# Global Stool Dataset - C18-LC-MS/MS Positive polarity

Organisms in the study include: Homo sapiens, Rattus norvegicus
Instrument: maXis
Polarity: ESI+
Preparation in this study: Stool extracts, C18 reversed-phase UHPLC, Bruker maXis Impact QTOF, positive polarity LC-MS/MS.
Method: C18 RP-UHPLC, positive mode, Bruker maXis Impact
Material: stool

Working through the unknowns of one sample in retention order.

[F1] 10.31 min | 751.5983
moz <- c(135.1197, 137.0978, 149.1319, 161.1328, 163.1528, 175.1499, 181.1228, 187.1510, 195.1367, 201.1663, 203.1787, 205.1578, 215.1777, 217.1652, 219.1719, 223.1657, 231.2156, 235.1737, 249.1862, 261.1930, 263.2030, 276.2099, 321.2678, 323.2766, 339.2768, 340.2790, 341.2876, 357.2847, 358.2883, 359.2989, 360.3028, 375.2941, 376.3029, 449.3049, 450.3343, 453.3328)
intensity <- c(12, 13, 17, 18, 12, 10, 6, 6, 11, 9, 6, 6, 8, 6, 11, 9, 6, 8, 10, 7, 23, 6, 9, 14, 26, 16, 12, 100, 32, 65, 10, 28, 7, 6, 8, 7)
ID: Small ions: 161.1328 C12H17+, 149.1319 C11H17+.

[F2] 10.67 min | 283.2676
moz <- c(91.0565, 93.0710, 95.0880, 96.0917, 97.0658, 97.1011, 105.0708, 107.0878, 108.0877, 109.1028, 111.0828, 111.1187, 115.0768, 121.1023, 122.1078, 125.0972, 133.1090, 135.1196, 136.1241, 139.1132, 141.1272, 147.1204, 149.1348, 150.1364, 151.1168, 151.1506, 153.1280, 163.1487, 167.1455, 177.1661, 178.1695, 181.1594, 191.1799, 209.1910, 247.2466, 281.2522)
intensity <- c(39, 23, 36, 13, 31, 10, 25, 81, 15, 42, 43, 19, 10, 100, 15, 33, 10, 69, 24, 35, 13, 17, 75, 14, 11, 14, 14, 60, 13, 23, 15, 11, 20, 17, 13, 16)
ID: Neutral losses: 2 H2O to 247.2466.

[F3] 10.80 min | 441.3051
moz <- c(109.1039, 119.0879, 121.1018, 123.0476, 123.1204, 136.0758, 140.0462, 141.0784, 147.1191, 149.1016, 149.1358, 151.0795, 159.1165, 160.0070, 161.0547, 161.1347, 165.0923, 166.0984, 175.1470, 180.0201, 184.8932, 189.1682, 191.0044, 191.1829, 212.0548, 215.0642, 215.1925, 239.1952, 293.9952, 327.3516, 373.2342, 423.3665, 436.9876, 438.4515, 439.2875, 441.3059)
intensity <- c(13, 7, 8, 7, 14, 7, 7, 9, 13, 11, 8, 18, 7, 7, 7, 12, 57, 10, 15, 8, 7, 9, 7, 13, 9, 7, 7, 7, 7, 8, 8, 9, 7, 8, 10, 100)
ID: Small ions: 159.1165 C12H15+, 121.1018 C9H13+.

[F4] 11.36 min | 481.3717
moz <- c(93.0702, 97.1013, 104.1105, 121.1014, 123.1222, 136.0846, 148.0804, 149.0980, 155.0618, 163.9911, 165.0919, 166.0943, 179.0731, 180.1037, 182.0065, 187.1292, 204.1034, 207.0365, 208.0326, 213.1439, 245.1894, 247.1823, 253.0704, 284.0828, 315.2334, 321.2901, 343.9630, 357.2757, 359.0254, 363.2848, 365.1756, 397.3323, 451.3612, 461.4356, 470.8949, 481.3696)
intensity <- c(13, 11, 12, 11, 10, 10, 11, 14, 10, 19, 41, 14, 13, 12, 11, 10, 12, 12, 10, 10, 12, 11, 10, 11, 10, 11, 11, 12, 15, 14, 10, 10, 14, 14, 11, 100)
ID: Neutral losses: CH2O to 451.3612. Small ions: 121.1014 C9H13+, 97.1013 C7H13+, 93.0702 C7H9+.

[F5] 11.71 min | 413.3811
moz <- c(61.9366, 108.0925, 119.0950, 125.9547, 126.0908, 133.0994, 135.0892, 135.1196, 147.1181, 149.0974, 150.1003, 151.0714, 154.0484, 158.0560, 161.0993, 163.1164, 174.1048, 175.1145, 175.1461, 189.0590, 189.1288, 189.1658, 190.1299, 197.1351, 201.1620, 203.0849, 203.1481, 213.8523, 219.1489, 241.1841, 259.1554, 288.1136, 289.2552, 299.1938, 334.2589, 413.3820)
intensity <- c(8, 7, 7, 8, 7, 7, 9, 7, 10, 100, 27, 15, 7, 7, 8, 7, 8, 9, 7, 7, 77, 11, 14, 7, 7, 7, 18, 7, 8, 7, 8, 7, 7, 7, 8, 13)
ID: Best ion formula, uncertain: C29H49O+. This scan alone may not settle the call.

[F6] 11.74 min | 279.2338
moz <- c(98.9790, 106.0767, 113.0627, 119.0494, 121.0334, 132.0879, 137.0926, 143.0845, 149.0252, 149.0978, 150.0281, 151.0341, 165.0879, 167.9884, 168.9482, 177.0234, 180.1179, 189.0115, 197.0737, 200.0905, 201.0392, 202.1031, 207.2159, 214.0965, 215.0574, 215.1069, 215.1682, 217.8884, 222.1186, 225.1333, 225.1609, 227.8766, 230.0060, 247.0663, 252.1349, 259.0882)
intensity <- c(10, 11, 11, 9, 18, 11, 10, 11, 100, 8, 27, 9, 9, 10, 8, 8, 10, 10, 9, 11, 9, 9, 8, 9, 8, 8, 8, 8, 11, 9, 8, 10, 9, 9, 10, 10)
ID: Best ion formula, uncertain: C18H31O2+. This scan alone may not settle the call. Some main peaks are unassigned, so the spectrum may be mixed.

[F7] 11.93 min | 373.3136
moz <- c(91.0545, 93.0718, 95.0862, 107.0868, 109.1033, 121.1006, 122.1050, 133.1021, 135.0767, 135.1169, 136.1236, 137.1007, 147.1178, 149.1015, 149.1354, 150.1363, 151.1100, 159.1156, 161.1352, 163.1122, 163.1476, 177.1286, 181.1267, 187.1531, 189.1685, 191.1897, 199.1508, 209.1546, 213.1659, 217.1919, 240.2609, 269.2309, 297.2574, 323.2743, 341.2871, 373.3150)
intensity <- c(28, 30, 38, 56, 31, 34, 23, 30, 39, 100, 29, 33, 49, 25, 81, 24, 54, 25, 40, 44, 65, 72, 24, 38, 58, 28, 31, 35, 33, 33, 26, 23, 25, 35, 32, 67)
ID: Neutral losses: CH4O to 341.2871. Small ions: 163.1476 C12H19+, 163.1122 C11H15O+, 147.1178 C11H15+, 135.1169 C10H15+, 133.1021 C10H13+, 121.1006 C9H13+, 95.0862 C7H11+, 91.0545 C7H7+. Possible markers: 91.0545 (benzyl or tropylium).

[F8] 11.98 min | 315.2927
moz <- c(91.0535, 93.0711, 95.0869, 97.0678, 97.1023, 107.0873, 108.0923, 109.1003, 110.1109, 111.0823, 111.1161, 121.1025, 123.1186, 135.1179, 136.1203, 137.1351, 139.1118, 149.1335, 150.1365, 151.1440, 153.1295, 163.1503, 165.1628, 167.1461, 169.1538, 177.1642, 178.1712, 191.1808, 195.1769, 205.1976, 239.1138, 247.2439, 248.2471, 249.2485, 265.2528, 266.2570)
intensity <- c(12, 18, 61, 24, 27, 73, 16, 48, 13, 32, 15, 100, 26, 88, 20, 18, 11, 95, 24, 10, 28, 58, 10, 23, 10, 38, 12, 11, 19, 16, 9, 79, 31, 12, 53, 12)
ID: Small ions: 111.1161 C8H15+, 97.1023 C7H13+.

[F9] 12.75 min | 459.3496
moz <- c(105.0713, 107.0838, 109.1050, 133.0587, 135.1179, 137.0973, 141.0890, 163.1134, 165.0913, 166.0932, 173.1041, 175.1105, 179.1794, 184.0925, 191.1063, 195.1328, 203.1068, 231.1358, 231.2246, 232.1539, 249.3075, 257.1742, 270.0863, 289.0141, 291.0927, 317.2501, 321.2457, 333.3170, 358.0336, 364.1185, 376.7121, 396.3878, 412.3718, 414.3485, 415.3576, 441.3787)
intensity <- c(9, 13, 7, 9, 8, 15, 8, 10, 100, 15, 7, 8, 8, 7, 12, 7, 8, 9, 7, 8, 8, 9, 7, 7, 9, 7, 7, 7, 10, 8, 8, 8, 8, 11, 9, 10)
ion <- c(NA, NA, NA, NA, NA, NA, NA, NA, "C10H13O2+", NA, NA, "C12H15O+", "C13H23+", NA, "C12H15O2+", NA, "C13H15O2+", "C15H19O2+", NA, NA, NA, "C14H25O4+", NA, NA, NA, NA, NA, "C23H41O+", NA, NA, NA, NA, NA, NA, "C28H47O2+ (loss of CO2)", NA)
ID: Best ion formula, uncertain: C29H47O4+. This scan alone may not settle the call.

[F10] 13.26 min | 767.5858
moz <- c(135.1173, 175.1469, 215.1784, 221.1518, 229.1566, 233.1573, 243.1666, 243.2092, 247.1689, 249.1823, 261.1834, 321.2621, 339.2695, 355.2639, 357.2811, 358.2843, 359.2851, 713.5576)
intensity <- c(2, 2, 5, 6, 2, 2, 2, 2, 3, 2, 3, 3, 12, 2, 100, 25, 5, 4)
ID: Ion formula C48H79O7+; adduct and structure open.

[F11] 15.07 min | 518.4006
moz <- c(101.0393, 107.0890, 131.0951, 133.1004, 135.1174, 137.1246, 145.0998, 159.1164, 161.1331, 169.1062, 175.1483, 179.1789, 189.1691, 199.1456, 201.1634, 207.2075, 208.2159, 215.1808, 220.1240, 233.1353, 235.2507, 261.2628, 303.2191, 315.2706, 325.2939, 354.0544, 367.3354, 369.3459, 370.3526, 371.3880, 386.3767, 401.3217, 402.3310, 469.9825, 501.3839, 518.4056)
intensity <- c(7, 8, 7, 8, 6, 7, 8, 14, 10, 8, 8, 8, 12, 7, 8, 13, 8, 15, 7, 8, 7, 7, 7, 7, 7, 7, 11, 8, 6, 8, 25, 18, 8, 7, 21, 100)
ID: Small ions: 161.1331 C12H17+, 159.1164 C12H15+, 135.1174 C10H15+, 101.0393 C8H5+.
